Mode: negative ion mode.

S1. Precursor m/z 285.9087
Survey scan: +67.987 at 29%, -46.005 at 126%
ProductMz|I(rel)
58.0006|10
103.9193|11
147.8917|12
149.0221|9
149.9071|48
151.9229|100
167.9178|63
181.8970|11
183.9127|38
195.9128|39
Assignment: Likely inorganic or metal-containing ion. It comes off at 249 s. Energy setting: 35.

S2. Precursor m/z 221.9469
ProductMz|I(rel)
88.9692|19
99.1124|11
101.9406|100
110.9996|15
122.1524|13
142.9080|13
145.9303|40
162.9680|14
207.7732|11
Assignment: Likely metal adduct ion. It comes off at 261 s. Energy setting: 35.

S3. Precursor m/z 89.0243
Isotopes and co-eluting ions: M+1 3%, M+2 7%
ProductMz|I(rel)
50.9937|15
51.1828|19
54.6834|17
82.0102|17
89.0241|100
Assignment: Ion formula probably C3H5O3-. May be an in-source fragment. It comes off at 271 s. Energy setting: 35.

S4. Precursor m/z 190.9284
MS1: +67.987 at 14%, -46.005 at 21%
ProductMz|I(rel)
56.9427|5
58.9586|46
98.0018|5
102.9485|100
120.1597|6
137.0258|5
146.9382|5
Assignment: Likely inorganic or metal-containing ion. It comes off at 248 s. Energy setting: 35.

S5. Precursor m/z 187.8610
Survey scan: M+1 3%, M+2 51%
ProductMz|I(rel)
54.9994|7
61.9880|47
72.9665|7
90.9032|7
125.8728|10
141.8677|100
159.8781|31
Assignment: Likely inorganic or metal-containing ion. A better scan would help confirm this. It comes off at 253 s. Energy setting: 35.

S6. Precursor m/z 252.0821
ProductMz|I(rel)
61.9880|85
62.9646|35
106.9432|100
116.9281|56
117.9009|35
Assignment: The ion is C10H11N4O4-. What was isolated is the M+1 isotope of that ion. It comes off at 251 s. Energy setting: 35.

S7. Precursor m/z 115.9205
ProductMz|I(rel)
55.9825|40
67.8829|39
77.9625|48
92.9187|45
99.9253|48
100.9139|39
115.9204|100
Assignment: Likely inorganic or metal-containing ion. It comes off at 250 s. Energy setting: 35.

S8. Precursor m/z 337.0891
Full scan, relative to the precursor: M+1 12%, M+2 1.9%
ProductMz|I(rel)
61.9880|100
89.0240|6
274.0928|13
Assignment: Ion formula probably C11H17N2O10-. It comes off at 264 s. Energy setting: 35.
Annotated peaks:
  89.0240 = C3H5O3-

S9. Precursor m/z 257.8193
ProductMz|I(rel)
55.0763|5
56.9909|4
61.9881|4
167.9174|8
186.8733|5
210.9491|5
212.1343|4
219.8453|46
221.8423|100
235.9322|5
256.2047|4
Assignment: Likely inorganic or metal-containing ion. It comes off at 259 s. Energy setting: 35.

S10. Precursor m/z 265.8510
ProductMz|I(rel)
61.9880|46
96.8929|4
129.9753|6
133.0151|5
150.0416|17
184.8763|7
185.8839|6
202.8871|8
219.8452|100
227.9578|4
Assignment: Likely inorganic or metal-containing ion. A better scan would help confirm this. The spectrum may be mixed. It comes off at 250 s. Energy setting: 35.

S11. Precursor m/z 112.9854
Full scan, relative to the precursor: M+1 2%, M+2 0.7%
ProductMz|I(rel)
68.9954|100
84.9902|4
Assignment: [M-H]- of C2HF3O2, probably Trifluoroacetic acid, O=C(O)C(F)(F)F. It comes off at 251 s. Energy setting: 35.
Annotated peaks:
  68.9954 = CF3- loss of CO2
Structure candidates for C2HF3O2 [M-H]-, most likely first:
  81% Trifluoroacetic acid, O=C(O)C(F)(F)F
  19% other

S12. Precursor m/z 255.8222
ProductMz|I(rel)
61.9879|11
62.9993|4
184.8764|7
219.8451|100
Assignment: Likely inorganic or metal-containing ion. A better scan would help confirm this. It comes off at 259 s. Energy setting: 35.

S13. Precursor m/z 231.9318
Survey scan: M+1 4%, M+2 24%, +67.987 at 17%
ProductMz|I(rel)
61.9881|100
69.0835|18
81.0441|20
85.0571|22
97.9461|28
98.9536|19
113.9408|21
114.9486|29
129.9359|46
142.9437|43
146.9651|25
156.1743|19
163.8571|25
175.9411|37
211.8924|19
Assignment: Likely inorganic or metal-containing ion. It comes off at 253 s. Energy setting: 35.

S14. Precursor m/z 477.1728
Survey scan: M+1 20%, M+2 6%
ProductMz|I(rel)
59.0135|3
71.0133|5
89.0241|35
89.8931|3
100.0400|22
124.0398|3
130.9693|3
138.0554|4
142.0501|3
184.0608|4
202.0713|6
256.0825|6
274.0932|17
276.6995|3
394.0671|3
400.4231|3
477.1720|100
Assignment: Tentatively (NAG)(anNAM)-None, CC(=O)NC1C(OC2C3COC(O3)C(NC(C)=O)C2OC(C)C(=O)O)OC(CO)C(O)C1O (C19H30N2O12, [M-H]-). It comes off at 273 s. Energy setting: 35.
Annotated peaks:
  59.0135 = C2H3O2-
  71.0133 = C3H3O2-
  89.0241 = C3H5O3-
  100.0400 = C4H6NO2-
  124.0398 = C6H6NO2-
  138.0554 = C7H8NO2-
  142.0501 = C6H8NO3-
  184.0608 = C8H10NO4-
  202.0713 = C8H12NO5-
  256.0825 = C11H14NO6-
  274.0932 = C11H16NO7-
  477.1720 = precursor
Structure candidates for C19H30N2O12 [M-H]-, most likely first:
  64% (NAG)(anNAM)-None, CC(=O)NC1C(OC2C3COC(O3)C(NC(C)=O)C2OC(C)C(=O)O)OC(CO)C(O)C1O
  36% other

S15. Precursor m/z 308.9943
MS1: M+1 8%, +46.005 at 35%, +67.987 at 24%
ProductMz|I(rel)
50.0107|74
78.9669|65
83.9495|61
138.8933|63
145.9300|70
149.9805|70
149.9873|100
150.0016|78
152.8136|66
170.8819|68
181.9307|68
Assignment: Likely inorganic or metal-containing ion. It comes off at 268 s. Energy setting: 35.

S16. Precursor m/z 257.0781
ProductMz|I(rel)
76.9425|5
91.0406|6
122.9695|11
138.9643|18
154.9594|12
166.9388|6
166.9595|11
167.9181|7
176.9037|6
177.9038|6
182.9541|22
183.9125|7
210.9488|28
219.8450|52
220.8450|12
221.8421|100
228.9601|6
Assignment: Likely inorganic or metal-containing ion. The spectrum may be mixed. It comes off at 252 s. Energy setting: 35.

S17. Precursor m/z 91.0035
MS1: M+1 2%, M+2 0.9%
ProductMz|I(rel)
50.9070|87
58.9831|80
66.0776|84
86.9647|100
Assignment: Likely inorganic or metal-containing ion. It comes off at 260 s. Energy setting: 35.

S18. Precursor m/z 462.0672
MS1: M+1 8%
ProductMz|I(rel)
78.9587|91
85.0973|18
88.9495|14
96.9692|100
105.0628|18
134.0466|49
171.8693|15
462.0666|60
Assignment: [M-H]- of C14H18N5O11P, probably N(6)-(1,2-dicarboxyethyl)-AMP, O=C(O)CC(Nc1ncnc2c1ncn2C1OC(COP(=O)(O)O)C(O)C1O)C(=O)O. Likely class: Purine nucleotides. It comes off at 256 s. Energy setting: 35.
Annotated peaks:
  78.9587 = O3P- metaphosphate
  96.9692 = H2O4P- dihydrogen phosphate
  462.0666 = precursor
Structure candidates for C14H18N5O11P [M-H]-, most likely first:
  88% N(6)-(1,2-dicarboxyethyl)-AMP, O=C(O)CC(Nc1ncnc2c1ncn2C1OC(COP(=O)(O)O)C(O)C1O)C(=O)O
  12% other

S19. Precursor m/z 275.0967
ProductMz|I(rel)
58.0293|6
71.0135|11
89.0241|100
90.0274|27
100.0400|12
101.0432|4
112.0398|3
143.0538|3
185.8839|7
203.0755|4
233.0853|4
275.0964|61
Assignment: C11H16NO7-; most likely C11H17NO7 as [M-H]-. No structure assigned. What was isolated is the M+1 isotope of that ion. It comes off at 264 s. Energy setting: 35.

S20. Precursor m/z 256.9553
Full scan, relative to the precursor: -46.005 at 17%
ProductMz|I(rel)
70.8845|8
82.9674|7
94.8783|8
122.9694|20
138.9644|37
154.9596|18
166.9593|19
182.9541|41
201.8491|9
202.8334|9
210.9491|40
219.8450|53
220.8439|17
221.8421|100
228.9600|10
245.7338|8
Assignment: Likely inorganic or metal-containing ion. It comes off at 272 s. Energy setting: 35.

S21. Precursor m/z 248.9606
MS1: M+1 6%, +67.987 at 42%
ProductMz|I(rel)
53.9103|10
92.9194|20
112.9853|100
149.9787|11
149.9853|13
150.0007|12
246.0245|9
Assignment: Likely inorganic or metal-containing ion. It comes off at 270 s. Energy setting: 35.

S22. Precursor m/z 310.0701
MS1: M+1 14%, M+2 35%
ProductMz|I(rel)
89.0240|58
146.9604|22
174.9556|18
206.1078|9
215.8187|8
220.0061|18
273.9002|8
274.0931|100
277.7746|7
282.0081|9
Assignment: Ion formula probably C11H17ClNO7-. It comes off at 266 s. Energy setting: 35.
Annotated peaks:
  89.0240 = C3H5O3-
  274.0931 = C11H16NO7- loss of HCl
Structure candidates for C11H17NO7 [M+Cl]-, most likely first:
  45% CC(O)=NC1C2OCC(O2)C(O)C1OC(C)C(=O)O
  55% other

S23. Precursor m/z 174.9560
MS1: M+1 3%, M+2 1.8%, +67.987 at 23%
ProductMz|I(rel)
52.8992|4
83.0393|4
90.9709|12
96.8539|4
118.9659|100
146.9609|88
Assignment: Reads as calcium adduct ion (CaC3H3O6-). It comes off at 273 s. Energy setting: 35.

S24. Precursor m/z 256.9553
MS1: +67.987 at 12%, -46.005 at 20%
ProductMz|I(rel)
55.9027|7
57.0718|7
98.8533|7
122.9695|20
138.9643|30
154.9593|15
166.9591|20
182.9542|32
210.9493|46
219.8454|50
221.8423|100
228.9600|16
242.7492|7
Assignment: Likely inorganic or metal-containing ion. It comes off at 247 s. Energy setting: 35.

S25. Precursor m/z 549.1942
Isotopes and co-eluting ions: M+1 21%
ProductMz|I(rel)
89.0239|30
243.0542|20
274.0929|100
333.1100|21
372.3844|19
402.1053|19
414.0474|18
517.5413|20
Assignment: Ion formula probably C22H33N2O14-. This ion alone may not settle the call. It comes off at 266 s. Energy setting: 35.
Annotated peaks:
  89.0239 = C3H5O3-
  243.0542 = C13H9NO4-•
  274.0929 = C11H16NO7-
  402.1053 = C19H18N2O8-•

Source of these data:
Species: Vibrio cholerae
Mass spectrometer: Thermo Fusion Orbitrap
Method: rp neg
Material: bacterial cells
Strain: N16961 background
Sample: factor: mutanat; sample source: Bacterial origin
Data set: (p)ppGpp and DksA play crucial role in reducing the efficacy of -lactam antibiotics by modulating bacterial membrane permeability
